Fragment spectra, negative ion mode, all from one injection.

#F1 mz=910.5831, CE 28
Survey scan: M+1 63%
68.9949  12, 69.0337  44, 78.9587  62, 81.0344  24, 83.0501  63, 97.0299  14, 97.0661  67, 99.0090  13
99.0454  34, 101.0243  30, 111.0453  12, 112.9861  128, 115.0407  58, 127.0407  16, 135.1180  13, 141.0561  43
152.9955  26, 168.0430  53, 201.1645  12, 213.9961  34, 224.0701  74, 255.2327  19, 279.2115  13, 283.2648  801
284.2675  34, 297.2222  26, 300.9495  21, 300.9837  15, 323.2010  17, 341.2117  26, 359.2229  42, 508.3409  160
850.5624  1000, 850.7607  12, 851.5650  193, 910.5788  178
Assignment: Probably PC 40:6;O2, C48H84NO10P, as [M+HCOO]-. Estimated probability 0.83. RT = 7.9 min.
Assigned peaks: 910.5788 C49H85NO12P- precursor; 850.5624 C47H81NO10P- (C2H4O2 lost); 508.3409 C25H51NO7P-; 359.2229 C22H31O4-; 283.2648 C18H35O2-; 224.0701 C7H15NO5P-; 168.0430 C4H11NO4P-; 141.0561 C7H9O3-; 115.0407 C5H7O3-; 97.0661 C6H9O-; 83.0501 C5H7O-; 78.9587 O3P-; 69.0337 C4H5O-

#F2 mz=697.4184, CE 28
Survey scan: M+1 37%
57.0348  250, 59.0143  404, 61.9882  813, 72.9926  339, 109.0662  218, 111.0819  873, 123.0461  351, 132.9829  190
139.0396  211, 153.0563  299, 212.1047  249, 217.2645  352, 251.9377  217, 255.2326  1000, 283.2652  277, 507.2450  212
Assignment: Best ion formula, uncertain: C37H61O12-. A better scan would help confirm this. Estimated probability 0.71. RT = 8.0 min.
Assigned peaks: 507.2450 C23H39O12-; 283.2652 C18H35O2-; 255.2326 C16H31O2-; 153.0563 C8H9O3-; 139.0396 C7H7O3-; 123.0461 C7H7O2-; 111.0819 C7H11O-; 109.0662 C7H9O-; 72.9926 C2HO3-; 59.0143 C2H3O2-; 57.0348 C3H5O-

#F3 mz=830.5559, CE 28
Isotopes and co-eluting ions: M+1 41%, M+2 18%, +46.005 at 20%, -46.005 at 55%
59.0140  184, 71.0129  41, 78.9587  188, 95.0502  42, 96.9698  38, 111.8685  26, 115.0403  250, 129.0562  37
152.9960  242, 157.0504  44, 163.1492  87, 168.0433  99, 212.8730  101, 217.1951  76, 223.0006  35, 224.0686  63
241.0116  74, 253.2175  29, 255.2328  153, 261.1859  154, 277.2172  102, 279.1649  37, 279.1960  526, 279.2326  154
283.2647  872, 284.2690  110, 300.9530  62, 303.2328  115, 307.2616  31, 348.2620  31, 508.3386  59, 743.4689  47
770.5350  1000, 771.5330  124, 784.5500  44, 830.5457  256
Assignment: Best ion formula, uncertain: C44H81NO11P-. Estimated probability 0.83. RT = 8.0 min.
Assigned peaks: 784.5500 C43H79NO9P- (CH2O2 lost); 770.5350 C42H77NO9P- (C2H4O2 lost); 303.2328 C20H31O2-; 283.2647 C18H35O2-; 279.2326 C18H31O2-; 279.1960 C17H27O3-; 277.2172 C18H29O2-; 261.1859 C17H25O2-; 255.2328 C16H31O2-; 241.0116 C6H10O8P-; 168.0433 C4H11NO4P-; 163.1492 C12H19-; 157.0504 C7H9O4-; 152.9960 C3H6O5P-; 115.0403 C5H7O3-; 95.0502 C6H7O-; 78.9587 O3P-; 59.0140 C2H3O2-

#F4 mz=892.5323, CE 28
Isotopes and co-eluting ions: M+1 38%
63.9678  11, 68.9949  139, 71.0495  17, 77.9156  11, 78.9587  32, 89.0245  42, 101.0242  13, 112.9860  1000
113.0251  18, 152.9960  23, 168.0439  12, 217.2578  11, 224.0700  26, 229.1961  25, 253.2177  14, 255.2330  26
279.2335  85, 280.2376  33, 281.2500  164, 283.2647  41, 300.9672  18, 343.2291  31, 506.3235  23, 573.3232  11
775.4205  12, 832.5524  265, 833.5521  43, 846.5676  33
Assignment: Best ion formula, uncertain: C46H80NNaO12P-. This ion alone may not settle the call. Estimated probability 0.75. RT = 8.0 min.
Assigned peaks: 283.2647 C18H35O2-; 281.2500 C18H33O2-; 279.2335 C18H31O2-; 112.9860 C2H2NaO4-; 89.0245 C3H5O3-; 68.9949 CH2NaO2-

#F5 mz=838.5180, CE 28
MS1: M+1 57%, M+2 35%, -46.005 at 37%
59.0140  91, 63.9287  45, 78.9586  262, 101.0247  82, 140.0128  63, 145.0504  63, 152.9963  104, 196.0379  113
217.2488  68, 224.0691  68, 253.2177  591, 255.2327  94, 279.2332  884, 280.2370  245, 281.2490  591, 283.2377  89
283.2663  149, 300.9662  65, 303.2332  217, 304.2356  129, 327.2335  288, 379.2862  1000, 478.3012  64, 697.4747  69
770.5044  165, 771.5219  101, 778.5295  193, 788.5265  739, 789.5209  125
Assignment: Small ions: 101.0247 C4H5O3-, 59.0140 C2H3O2-. Formula: undetermined. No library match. RT = 8.0 min

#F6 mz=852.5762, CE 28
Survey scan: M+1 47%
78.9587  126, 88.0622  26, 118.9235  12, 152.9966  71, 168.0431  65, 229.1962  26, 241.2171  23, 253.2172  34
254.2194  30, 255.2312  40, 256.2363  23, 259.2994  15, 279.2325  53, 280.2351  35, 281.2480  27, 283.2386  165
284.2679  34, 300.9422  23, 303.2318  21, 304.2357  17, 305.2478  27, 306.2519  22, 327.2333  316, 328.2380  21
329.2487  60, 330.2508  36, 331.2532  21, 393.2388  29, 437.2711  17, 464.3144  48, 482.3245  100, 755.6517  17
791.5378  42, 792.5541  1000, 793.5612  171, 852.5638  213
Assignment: Probably PC 38:5, C46H82NO8P, as [M+HCOO]-. Estimated probability 0.80. RT = 8.1 min.
Assigned peaks: 793.5612 C45H80NO8P-•; 792.5541 C45H79NO8P- (C2H4O2 lost); 482.3245 C23H49NO7P-; 464.3144 C23H47NO6P-; 329.2487 C22H33O2-; 327.2333 C22H31O2-; 279.2325 C18H31O2-; 168.0431 C4H11NO4P-; 152.9966 C3H6O5P-; 78.9587 O3P-

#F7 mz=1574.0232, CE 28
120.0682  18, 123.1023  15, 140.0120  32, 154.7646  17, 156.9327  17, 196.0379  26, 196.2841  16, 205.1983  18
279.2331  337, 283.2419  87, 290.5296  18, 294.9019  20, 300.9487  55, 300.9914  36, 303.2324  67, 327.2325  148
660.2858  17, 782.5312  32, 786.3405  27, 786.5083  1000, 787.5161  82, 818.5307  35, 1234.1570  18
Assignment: Ion formula C90H147N2O16P2-; adduct and structure open. This ion alone may not settle the call. Much of the strong signal is not assigned to this ion. RT = 8.2 min

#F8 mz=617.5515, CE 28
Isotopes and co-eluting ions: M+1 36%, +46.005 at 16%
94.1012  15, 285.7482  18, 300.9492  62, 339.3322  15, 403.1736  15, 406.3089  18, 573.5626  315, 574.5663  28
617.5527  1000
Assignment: Best ion formula, uncertain: C40H73O4-. A better scan would help confirm this. Estimated probability 0.84. RT = 8.2 min.
Possible structures for C40H74O4 [M-H]- (probability): 2-[(Z)-hexadec-7-enyl]-3-[(Z)-icos-11-enyl]butanedioic acid, CCCCCCCCC=CCCCCCCCCCCC(C(=O)O)C(CCCCCCC=CCCCCCCCC)C(=O)O (0.20); other (0.80)
Assigned peaks: 617.5527 C40H73O4- precursor; 573.5626 C39H73O2- (CO2 lost)

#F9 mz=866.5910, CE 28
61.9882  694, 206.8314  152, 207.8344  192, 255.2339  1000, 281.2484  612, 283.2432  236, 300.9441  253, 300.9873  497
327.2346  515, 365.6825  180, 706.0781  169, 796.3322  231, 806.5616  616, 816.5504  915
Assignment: Ion formula C48H85NO10P-; adduct and structure open. The spectrum may be mixed. RT = 8.3 min

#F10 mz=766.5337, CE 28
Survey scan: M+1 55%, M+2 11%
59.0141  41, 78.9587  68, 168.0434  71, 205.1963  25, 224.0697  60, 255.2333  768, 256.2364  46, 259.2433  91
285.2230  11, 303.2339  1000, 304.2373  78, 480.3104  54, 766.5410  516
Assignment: Probably PE 38:5, C43H76NO8P, as [M-H]-. What was isolated is the M+2 isotope of that ion. Estimated probability 0.70. RT = 8.4 min

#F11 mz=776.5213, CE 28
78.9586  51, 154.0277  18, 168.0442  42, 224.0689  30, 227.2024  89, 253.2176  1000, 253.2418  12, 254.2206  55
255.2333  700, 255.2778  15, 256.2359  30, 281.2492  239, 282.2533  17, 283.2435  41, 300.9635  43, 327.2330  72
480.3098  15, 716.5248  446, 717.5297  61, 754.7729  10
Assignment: A weak lead: PC 36:6, C44H76NO8P, [M-H]-. Estimated probability 0.62. The spectrum may be mixed. RT = 8.4 min.
Assigned peaks: 327.2330 C22H31O2-; 283.2435 C21H31-; 281.2492 C18H33O2-; 255.2333 C16H31O2-; 253.2176 C16H29O2-; 227.2024 C14H27O2-; 168.0442 C4H11NO4P-; 78.9586 O3P-

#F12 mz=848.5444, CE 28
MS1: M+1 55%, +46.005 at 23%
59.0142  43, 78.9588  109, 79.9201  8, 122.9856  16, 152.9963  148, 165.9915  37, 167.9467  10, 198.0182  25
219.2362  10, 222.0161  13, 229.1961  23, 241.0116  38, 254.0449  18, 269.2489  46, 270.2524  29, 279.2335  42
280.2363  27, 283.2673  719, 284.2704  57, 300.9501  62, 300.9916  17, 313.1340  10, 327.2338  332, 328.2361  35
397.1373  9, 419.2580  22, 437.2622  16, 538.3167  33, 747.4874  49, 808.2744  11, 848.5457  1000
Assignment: Ion formula C47H79NO10P-; adduct and structure open. This ion alone may not settle the call. RT = 8.5 min

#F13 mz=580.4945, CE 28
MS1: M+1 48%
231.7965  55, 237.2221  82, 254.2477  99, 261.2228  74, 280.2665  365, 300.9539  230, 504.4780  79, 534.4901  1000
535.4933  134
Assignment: Ion formula C35H66NO5-; adduct and structure open. A better scan would help confirm this. Estimated probability 0.98. RT = 8.5 min.
Assigned peaks: 534.4901 C34H64NO3- (CH2O2 lost); 504.4780 C33H62NO2- (C2H4O3 lost); 261.2228 C18H29O-; 237.2221 C16H29O-

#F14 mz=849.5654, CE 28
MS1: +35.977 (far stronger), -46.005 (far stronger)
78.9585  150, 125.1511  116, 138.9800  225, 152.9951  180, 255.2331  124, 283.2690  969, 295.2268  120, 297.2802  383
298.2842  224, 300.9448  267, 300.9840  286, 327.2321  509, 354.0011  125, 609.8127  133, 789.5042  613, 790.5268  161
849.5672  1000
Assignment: Ion formula C48H82O10P-; adduct and structure open. A better scan would help confirm this. RT = 8.5 min

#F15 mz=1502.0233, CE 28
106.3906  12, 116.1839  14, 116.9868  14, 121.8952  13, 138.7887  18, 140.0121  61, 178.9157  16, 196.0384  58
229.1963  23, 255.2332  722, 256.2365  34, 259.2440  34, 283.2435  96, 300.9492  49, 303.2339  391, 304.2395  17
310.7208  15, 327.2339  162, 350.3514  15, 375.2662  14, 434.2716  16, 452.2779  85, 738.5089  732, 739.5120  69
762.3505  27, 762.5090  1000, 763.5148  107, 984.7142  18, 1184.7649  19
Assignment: Best ion formula, uncertain: C84H147N2O16P2-. This ion alone may not settle the call. Much of the strong signal is not assigned to this ion. RT = 8.5 min

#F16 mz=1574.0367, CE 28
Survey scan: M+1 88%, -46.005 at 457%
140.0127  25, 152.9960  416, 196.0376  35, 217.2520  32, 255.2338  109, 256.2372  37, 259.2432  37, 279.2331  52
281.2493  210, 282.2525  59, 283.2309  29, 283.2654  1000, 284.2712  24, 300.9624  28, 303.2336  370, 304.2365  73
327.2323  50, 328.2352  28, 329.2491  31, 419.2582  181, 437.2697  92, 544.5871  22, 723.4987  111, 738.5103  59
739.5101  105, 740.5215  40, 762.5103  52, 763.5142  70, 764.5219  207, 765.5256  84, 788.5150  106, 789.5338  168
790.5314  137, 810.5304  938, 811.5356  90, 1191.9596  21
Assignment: Best ion formula, uncertain: C88H151O19P2-. Estimated probability 0.57. RT = 8.6 min.
Assigned peaks: 303.2336 C20H31O2-; 283.2654 C18H35O2-; 281.2493 C18H33O2-; 279.2331 C18H31O2-; 255.2338 C16H31O2-; 152.9960 C3H6O5P-

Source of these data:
Source: Mus musculus
Acquired on: Thermo Q Exactive HF hybrid Orbitrap
Preparation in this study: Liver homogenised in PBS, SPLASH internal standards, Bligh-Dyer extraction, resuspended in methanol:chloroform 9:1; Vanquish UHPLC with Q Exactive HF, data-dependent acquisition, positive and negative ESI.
Material: liver
Medium: standard chow diet
Title: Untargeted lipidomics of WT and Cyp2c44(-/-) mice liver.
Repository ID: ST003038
